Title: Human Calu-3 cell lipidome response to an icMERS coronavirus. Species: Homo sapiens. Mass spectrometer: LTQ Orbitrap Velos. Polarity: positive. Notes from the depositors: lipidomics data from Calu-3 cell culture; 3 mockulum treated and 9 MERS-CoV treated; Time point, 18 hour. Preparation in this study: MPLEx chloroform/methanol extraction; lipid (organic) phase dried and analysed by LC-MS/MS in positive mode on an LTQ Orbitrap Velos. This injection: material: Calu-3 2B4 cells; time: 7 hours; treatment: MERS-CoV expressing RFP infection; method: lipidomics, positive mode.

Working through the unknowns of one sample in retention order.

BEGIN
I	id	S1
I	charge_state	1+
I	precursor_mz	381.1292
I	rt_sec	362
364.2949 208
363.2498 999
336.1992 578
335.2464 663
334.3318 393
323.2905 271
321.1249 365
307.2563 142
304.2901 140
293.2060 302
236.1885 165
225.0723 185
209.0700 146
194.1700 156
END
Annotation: Tentative composition C20H22NaO6+.

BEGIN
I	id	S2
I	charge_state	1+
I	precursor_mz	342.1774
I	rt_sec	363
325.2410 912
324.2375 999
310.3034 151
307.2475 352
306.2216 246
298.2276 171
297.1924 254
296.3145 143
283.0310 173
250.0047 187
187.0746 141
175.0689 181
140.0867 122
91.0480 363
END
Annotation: Not annotated.

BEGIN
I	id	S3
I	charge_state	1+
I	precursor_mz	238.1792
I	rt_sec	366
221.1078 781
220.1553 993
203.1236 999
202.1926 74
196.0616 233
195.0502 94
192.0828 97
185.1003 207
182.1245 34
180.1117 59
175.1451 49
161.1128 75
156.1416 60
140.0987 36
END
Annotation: The ion is C14H24NO2+. This scan alone may not settle the call. Some main peaks are unassigned, so the spectrum may be mixed.

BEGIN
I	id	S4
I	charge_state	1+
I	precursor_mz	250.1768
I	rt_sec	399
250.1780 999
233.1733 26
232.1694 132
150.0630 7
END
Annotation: The ion is C13H25NNaO2+. This ion alone may not settle the call.

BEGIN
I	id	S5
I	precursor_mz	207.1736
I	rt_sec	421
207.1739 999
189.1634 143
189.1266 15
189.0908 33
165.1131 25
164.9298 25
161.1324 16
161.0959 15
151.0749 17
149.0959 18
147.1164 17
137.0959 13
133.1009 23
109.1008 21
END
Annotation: Ion C14H23O+, likely [M+H]+ of C14H22O; structure open. Estimated probability 0.83.
Peak assignments: 207.1739 C14H23O+ precursor | 189.1634 C14H21+ (H2O lost) | 161.1324 C12H17+ (C2H6O lost) | 149.0959 C10H13O+ (C4H10 lost) | 147.1164 C11H15+ (C3H8O lost) | 137.0959 C9H13O+ (C5H10 lost) | 133.1009 C10H13+ (C4H10O lost) | 109.1008 C8H13+ (C6H10O lost)

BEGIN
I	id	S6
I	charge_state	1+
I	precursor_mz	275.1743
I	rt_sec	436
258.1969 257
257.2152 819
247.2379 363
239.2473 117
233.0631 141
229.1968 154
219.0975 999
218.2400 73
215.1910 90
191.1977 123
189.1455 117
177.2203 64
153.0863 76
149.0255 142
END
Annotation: Tentative composition C16H23N2O2+. This scan alone may not settle the call. Some main peaks are unassigned, so the spectrum may be mixed.

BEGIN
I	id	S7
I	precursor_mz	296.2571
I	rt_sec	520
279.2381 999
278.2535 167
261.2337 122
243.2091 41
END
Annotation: The ion is C18H34NO2+. This scan alone may not settle the call. Some main peaks are unassigned, so the spectrum may be mixed.

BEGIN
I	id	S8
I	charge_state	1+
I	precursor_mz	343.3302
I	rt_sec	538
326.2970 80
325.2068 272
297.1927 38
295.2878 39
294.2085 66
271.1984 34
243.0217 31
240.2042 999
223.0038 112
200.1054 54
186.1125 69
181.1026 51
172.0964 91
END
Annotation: Tentative composition C20H43N2O2+. This scan alone may not settle the call. Some main peaks are unassigned, so the spectrum may be mixed.

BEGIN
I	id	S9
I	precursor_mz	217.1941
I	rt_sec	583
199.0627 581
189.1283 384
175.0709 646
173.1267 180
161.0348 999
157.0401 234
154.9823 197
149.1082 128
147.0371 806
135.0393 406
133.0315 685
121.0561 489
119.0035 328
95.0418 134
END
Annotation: The ion is C16H25+. This scan alone may not settle the call. Some main peaks are unassigned, so the spectrum may be mixed.

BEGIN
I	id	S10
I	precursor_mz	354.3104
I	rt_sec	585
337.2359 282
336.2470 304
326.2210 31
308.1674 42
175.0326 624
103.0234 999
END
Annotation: Likely siloxane background ion. This scan alone may not settle the call. Estimated probability 0.92.

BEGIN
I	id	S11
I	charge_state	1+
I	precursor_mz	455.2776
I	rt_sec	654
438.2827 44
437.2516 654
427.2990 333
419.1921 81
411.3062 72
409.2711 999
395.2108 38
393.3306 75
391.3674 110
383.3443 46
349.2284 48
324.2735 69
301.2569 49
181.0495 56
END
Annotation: Tentative composition C28H39O5+. Some main peaks are unassigned, so the spectrum may be mixed.

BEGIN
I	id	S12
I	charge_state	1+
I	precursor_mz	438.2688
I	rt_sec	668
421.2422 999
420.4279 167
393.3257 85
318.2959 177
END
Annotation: Candidate ion formulas, none certain: C20H40NO9+ (score 0.16, explains 43%).

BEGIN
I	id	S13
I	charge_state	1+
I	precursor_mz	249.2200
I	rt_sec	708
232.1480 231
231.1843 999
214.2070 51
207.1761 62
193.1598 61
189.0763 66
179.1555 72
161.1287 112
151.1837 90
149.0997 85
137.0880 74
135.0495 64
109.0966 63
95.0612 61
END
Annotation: The ion is C17H29O+. This scan alone may not settle the call. Some main peaks are unassigned, so the spectrum may be mixed.

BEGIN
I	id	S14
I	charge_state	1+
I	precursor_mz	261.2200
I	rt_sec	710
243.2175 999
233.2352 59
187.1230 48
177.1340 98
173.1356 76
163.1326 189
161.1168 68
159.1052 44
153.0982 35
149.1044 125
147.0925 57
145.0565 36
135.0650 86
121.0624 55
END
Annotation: The ion is C18H29O+. This ion alone may not settle the call. Some main peaks are unassigned, so the spectrum may be mixed.

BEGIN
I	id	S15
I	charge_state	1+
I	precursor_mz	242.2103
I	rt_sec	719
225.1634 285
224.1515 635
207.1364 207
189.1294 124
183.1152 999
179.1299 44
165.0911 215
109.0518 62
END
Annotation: Tentative composition C14H28NO2+. Some main peaks are unassigned, so the spectrum may be mixed.

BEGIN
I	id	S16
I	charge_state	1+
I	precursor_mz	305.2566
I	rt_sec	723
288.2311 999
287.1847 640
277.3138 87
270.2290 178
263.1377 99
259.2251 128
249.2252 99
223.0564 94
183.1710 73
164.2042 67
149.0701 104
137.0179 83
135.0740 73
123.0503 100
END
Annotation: Tentative composition C19H33N2O+. Estimated probability 0.55.
Peak assignments: 288.2311 C19H30NO+ (NH3 lost) | 149.0701 C8H9N2O+

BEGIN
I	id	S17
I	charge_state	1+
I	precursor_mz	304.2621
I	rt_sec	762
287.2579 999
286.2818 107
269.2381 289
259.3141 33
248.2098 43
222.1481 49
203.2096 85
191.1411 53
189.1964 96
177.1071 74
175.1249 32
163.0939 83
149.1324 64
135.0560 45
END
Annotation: The ion is C20H34NO+. This scan alone may not settle the call. Some main peaks are unassigned, so the spectrum may be mixed.

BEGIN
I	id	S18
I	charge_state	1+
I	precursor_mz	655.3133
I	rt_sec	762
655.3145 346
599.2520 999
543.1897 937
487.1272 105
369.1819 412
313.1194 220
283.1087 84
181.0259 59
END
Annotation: Precursor loses C4H8 to 599.2520. Candidate ion formulas, none certain: C40H44N2NaO5+ (score 0.18, explains 100%).

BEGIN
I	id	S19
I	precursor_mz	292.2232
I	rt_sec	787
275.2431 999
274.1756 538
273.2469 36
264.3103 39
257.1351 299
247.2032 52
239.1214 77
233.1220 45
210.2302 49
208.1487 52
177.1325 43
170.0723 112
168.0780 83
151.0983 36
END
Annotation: Tentative composition C16H31NNaO2+. This ion alone may not settle the call. Some main peaks are unassigned, so the spectrum may be mixed.

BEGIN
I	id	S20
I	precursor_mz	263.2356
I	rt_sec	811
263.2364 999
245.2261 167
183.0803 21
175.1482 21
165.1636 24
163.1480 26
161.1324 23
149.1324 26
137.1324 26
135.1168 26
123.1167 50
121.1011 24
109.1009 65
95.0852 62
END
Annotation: Likely the lipid FA 18:2 (C18H32O2, [M+H-H2O]+). Estimated probability 0.71.
Peak assignments: 263.2364 C18H31O+ precursor | 245.2261 C18H29+ (H2O lost) | 175.1482 C13H19+ (C5H12O lost) | 165.1636 C12H21+ (C6H10O lost) | 163.1480 C12H19+ | 161.1324 C12H17+ | 149.1324 C11H17+ | 137.1324 C10H17+ | 135.1168 C10H15+ | 123.1167 C9H15+ | 121.1011 C9H13+ | 109.1009 C8H13+ | 95.0852 C7H11+

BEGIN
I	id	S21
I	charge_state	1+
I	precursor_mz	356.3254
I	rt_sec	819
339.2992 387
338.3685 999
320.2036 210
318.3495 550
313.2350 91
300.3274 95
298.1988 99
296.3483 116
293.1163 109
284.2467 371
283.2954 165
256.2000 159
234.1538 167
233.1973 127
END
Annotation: Precursor loses NH3 to 339.2992.

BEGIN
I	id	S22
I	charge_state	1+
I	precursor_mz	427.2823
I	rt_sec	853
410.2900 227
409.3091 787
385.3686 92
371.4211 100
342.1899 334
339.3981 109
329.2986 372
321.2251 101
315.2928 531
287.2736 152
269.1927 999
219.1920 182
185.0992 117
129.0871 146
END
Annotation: Tentative composition C27H39O4+. This scan alone may not settle the call. Some main peaks are unassigned, so the spectrum may be mixed.

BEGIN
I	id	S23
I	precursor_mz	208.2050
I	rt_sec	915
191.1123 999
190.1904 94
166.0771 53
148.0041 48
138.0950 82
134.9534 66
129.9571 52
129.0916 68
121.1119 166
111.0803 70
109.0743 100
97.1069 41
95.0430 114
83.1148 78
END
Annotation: Tentative composition C14H26N+. Some main peaks are unassigned, so the spectrum may be mixed.

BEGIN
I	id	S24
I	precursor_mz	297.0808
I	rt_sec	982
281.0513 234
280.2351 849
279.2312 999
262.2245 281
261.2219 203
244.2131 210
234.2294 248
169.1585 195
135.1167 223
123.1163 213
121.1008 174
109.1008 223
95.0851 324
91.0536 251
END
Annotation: Small ions: 135.1167 C10H15+, 95.0851 C7H11+, 91.0536 C7H7+. Often a marker: 91.0536 (benzyl or tropylium); isomers are possible.

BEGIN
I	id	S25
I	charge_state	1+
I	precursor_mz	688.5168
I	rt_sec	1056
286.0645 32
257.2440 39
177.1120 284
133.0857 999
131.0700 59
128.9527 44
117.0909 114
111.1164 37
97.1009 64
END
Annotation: Tentatively CCCCCCCCCCCCOCCOCCOCCOCCOCCOCCOCCOCCOCCOCCOCCO or a related isomer (C34H70O12, [M+NH4]+). Class: Organooxygen compounds. Estimated probability 0.68.
Peak assignments: 177.1120 C8H17O4+ | 133.0857 C6H13O3+ | 131.0700 C6H11O3+ | 117.0909 C6H13O2+ | 97.1009 C7H13+
Chance of each structure for C34H70O12 [M+NH4]+: CCCCCCCCCCCCOCCOCCOCCOCCOCCOCCOCCOCCOCCOCCOCCO 68% | none of these 32%

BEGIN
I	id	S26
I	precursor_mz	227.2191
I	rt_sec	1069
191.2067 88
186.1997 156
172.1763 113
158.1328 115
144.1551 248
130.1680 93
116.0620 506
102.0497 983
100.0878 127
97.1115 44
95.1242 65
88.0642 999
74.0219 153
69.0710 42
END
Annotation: Tentative composition C14H28NO+. The selected precursor is its M+1 isotope peak.

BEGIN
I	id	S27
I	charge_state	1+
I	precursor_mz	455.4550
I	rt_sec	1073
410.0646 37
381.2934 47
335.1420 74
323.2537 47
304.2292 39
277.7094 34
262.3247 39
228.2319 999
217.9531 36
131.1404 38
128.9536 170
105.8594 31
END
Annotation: Tentative composition C28H59N2O2+. Estimated probability 0.82.
Peak assignments: 228.2319 C14H30NO+

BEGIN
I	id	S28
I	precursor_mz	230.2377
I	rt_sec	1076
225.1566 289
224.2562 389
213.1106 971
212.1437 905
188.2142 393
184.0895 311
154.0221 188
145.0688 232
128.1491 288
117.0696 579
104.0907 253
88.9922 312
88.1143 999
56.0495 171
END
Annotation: Unassigned.

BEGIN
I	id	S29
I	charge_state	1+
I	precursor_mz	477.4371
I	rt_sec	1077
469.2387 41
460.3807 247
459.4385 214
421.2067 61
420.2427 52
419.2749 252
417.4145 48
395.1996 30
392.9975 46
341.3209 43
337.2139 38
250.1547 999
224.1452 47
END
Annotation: Tentative composition C28H58N2NaO2+. This ion alone may not settle the call.
